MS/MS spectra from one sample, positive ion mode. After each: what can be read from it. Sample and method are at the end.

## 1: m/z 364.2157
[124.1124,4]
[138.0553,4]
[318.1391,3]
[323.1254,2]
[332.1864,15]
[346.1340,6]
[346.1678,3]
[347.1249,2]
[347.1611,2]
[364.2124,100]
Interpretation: Small ions: 138.0553 C7H8NO2+, 124.1124 C8H14N+. Eluted at 161 s.

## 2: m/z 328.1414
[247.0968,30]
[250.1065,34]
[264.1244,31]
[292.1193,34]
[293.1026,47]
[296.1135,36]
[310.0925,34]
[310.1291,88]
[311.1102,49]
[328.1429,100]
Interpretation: Losses from the precursor: 2 H2O to 292.1193, CH2O2 + H2O to 264.1244. Eluted at 162 s.

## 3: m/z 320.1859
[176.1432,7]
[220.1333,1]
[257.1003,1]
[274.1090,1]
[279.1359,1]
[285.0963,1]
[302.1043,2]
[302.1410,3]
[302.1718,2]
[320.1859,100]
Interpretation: Ion C18H26NO4+, likely [M+H]+ of C18H25NO4; structure open. Eluted at 163 s.

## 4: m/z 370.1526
[289.1073,50] "C17H13N4O+ (CH7NO3 lost)"
[292.1187,44] "C16H14N5O+ (C2H6O3 lost)"
[307.1202,39] "C17H15N4O2+ (CH5NO2 lost)"
[317.1027,42] "C18H13N4O2+ (2 H2O + NH3 lost)"
[334.1297,46] "C18H16N5O2+ (2 H2O lost)"
[335.1145,72] "C18H15N4O3+ (H2O + NH3 lost)"
[352.0989,45]
[352.1401,96] "C18H18N5O3+ (H2O lost)"
[353.1237,87] "C18H17N4O4+ (NH3 lost)"
[370.1516,100] "precursor"
Interpretation: Ion formula probably C18H20N5O4+. Eluted at 163 s.

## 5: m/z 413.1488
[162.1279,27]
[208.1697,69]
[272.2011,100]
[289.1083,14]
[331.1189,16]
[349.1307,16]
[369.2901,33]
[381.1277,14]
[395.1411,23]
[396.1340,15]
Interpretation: Small ions: 162.1279 C11H16N+. Eluted at 164 s.

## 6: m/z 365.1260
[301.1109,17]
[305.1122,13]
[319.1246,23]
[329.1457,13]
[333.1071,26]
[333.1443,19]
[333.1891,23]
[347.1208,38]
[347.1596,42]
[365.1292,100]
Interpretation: Losses from the precursor: CH2O2 + H2O to 301.1109. Eluted at 165 s.

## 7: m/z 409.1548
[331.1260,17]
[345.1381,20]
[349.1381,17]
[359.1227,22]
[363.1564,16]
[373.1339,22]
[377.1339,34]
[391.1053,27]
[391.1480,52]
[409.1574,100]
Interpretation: Likely calcium adduct ion: CaC14H31N3O6S+. Eluted at 165 s.

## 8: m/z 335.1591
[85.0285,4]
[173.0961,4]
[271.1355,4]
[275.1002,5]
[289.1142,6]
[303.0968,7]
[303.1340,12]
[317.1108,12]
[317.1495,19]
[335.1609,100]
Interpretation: Losses from the precursor: H2O to 317.1495, CH4O to 303.1340. Small ions: 85.0285 C4H5O2+. Eluted at 166 s.

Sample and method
Source given for the study: environmental samples
Instrument: Q Exactive
Extract: solid phase extraction (PPL), methanol
Material: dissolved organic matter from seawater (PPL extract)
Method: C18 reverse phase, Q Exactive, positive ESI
Dataset: Lab ETNP 2017 and 2018
Tags: DOM, marine metabolomes
MassIVE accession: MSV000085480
